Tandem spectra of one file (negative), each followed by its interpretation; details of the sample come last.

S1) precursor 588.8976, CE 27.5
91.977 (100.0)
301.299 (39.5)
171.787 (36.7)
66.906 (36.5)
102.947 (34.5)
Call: Likely inorganic or metal-containing ion. Estimated probability 0.65. Observed at 8.5 min.

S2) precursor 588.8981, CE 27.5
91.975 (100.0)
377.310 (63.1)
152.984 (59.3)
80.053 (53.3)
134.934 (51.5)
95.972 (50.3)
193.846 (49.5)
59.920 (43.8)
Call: Likely inorganic or metal-containing ion. Estimated probability 0.65. Observed at 13.5 min.

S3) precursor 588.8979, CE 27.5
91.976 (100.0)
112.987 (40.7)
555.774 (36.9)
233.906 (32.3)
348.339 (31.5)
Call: Likely inorganic or metal-containing ion. Estimated probability 0.65. Observed at 12.2 min.

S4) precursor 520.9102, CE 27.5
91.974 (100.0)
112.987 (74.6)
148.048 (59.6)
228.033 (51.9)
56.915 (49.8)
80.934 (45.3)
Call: Likely inorganic or metal-containing ion. Estimated probability 0.65. Observed at 13.0 min.

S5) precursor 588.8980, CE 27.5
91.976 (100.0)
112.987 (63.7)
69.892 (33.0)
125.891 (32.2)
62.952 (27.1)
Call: Likely inorganic or metal-containing ion. Estimated probability 0.65. Observed at 13.0 min.

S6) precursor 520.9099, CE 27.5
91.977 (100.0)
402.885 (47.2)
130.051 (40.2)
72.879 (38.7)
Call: Likely inorganic or metal-containing ion. Estimated probability 0.65. Observed at 12.4 min.

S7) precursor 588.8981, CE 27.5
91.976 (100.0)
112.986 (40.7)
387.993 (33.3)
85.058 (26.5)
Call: Likely inorganic or metal-containing ion. Estimated probability 0.65. Observed at 10.0 min.

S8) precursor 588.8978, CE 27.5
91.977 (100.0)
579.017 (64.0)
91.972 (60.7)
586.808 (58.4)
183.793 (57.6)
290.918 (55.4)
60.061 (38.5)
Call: Likely inorganic or metal-containing ion. Estimated probability 0.65. Observed at 9.3 min.

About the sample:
Mass spectrometer: Thermo Q Exactive Orbitrap
Sample metadata: run type: blank
Study: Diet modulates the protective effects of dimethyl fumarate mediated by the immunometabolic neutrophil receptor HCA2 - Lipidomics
